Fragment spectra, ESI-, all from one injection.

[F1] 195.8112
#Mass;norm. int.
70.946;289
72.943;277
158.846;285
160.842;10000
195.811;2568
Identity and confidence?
Likely inorganic or metal-containing ion. A better scan would help confirm this. Estimated probability 0.78. Retention 5.2 min. CE 35.

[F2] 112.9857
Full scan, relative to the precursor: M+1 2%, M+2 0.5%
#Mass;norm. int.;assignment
68.995;10000;CF3-
112.985;289;C2F3O2- precursor
Which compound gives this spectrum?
[M-H]- of C2HF3O2; best candidate, uncertain: Trifluoroacetic acid, O=C(O)C(F)(F)F. Likely class: Carboxylic acids and derivatives. A better scan would help confirm this. Estimated probability 0.54. Retention 5.2 min. CE 35.
Candidates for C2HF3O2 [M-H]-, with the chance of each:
Trifluoroacetic acid, O=C(O)C(F)(F)F (54%)
2,2-difluoro-2-hydroxyacetyl fluoride, O=C(F)C(O)(F)F (10%)
difluoromethyl carbonofluoridate, O=C(F)OC(F)F (4%)
other (32%)

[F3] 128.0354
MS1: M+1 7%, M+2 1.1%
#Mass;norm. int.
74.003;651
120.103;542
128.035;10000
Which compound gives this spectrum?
Ion formula C5H6NO3-; adduct and structure open. A better scan would help confirm this. Estimated probability 0.98. Retention 5.2 min. CE 35.

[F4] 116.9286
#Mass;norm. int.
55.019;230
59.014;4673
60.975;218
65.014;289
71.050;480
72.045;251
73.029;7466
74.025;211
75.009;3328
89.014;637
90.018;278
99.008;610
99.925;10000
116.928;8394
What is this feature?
Likely inorganic or metal-containing ion. A better scan would help confirm this. Estimated probability 0.78. The spectrum may be mixed. Retention 5.2 min. CE 35.

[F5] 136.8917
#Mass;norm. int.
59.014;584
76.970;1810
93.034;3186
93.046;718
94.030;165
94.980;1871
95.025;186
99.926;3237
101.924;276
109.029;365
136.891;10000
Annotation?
No annotation. Retention 5.2 min. CE 35.

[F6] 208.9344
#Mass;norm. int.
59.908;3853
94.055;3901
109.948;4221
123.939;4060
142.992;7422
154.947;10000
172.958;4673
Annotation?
Likely inorganic or metal-containing ion. Estimated probability 0.65. Retention 5.2 min. CE 35.

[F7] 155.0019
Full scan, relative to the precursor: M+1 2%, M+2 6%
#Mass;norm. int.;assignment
59.014;10000;C2H3O2-
76.970;224;
Which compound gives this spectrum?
Ion formula probably C3H7O5S-. This spectrum alone may not be enough to confirm it. Estimated probability 0.84. Retention 5.3 min. CE 35.
Candidates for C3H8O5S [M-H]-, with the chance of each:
LLQ, O=S(=O)(O)CC(O)CO (45%)
2,2-dihydroxypropane-1-sulfonic acid, CC(O)(O)CS(=O)(=O)O (3%)
other (52%)

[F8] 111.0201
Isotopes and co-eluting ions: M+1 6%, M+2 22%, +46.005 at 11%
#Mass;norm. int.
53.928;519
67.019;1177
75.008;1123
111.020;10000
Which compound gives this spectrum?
Ion C4H3N2O2-, likely [M-H]- of C4H4N2O2; structure open. Retention 5.3 min. CE 35.

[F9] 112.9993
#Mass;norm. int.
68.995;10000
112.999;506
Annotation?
Ion formula probably C3HN2O3-. A better scan would help confirm this. Much of the strong signal is not assigned to this ion. The spectrum may be mixed. Retention 5.3 min. CE 35.

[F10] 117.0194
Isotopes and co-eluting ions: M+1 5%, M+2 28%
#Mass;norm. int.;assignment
55.019;241;
59.014;4858;C2H3O2-
71.050;476;
73.029;10000;C3H5O2-
75.008;3601;C2H3O3-
90.018;406;
99.009;982;C4H3O3-
99.925;8857;
117.019;1666;C4H5O4- precursor
Which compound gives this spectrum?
[M-H]- of C4H6O4; best candidate, uncertain: Succinic acid, O=C(O)CCC(=O)O. Estimated probability 0.63. Retention 5.3 min. CE 35.
Candidates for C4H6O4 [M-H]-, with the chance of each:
Succinic acid, O=C(O)CCC(=O)O (63%)
other (37%)

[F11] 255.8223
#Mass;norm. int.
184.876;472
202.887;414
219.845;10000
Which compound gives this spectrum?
Likely inorganic or metal-containing ion. Estimated probability 0.80. Retention 5.3 min. CE 35.

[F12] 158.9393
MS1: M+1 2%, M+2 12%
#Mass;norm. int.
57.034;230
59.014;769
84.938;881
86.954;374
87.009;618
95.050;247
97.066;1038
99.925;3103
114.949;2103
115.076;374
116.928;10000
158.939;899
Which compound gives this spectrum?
Likely inorganic or metal-containing ion. Estimated probability 0.80. Retention 5.3 min. CE 35.

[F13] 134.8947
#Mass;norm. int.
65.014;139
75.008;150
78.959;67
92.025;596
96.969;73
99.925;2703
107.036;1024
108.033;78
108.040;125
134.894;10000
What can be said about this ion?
No annotation. Retention 5.3 min. CE 35.

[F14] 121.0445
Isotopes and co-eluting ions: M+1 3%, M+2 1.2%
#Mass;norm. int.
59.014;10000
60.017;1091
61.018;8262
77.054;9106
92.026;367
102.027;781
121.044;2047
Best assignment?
Neutral losses: CO2 to 77.054. Retention 5.3 min. CE 35.

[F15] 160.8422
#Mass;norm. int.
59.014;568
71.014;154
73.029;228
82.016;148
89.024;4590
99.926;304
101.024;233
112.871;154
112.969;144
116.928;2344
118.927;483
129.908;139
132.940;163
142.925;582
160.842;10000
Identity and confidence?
Not annotated. Retention 5.3 min. CE 35.

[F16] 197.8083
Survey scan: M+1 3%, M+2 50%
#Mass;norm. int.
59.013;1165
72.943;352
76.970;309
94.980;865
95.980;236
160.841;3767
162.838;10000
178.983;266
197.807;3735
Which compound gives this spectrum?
Likely inorganic or metal-containing ion. Estimated probability 0.80. Retention 5.3 min. CE 35.

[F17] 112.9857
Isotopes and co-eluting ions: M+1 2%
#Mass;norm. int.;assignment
68.995;10000;CF3-
112.985;312;C2F3O2- precursor
Best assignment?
[M-H]- of C2HF3O2; best candidate, uncertain: Trifluoroacetic acid, O=C(O)C(F)(F)F. A better scan would help confirm this. Estimated probability 0.54. Retention 5.3 min. CE 35.
Candidates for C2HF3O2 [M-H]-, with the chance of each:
Trifluoroacetic acid, O=C(O)C(F)(F)F (54%)
2,2-difluoro-2-hydroxyacetyl fluoride, O=C(F)C(O)(F)F (10%)
difluoromethyl carbonofluoridate, O=C(F)OC(F)F (4%)
other (32%)

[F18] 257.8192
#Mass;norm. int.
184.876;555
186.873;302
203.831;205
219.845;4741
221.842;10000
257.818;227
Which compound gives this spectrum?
Likely inorganic or metal-containing ion. Estimated probability 0.80. Retention 5.3 min. CE 35.

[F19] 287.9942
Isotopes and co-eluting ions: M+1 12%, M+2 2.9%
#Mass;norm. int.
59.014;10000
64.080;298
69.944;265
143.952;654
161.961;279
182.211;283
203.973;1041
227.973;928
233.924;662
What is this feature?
Formula candidates: C8H8N3O5P2- (score 0.52, explains 67%). Top candidate: [M-H]- of C8H9N3O5P2. Under C8H8N3O5P2-: assigned ions: 227.973 C6H4N3O3P2-, 203.973 C4H4N3O3P2-, 59.014 C2H3O2-. Retention 5.3 min. CE 35.

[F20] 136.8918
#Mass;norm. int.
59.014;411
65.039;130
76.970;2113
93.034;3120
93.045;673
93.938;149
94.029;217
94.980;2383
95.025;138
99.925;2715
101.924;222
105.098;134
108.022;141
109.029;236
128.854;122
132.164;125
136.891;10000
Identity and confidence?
No confident match or formula. Retention 5.3 min. CE 35.

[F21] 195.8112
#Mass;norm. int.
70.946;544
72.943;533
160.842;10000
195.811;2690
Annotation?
Likely inorganic or metal-containing ion. A better scan would help confirm this. Estimated probability 0.78. Retention 5.3 min. CE 35.

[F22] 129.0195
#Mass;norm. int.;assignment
57.034;7051;C3H5O-
58.030;862;
59.014;3882;C2H3O2-
73.029;834;C3H5O2-
81.034;1362;
83.050;2096;
84.943;1226;
85.029;10000;C4H5O2-
85.066;1705;
101.024;4038;C4H5O3-
104.095;714;
111.045;1663;
129.019;3601;C5H5O4- precursor
What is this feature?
[M-H]- of C5H6O4; best candidate, uncertain: Acetylpyruvic acid, CC(=O)CC(=O)C(=O)O. Estimated probability 0.52. The spectrum may be mixed. Retention 5.3 min. CE 35.
Candidates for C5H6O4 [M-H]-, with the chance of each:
Acetylpyruvic acid, CC(=O)CC(=O)C(=O)O (52%)
2,5-dioxopentanoic acid, O=CCCC(=O)C(=O)O (6%)
2-methyl-3,4-dioxobutanoic acid, CC(C(=O)O)C(=O)C=O (4%)
other (38%)

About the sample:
Organism or sample type: Homo sapiens
MS platform: Thermo Orbitrap Fusion Lumos Tribrid
Run details: material: pre-infusion CD19 CAR-T cells; method: HILIC negative mode; clinical group: leukemia; outcome: Short term responders; sample source: CAR-T cells
Data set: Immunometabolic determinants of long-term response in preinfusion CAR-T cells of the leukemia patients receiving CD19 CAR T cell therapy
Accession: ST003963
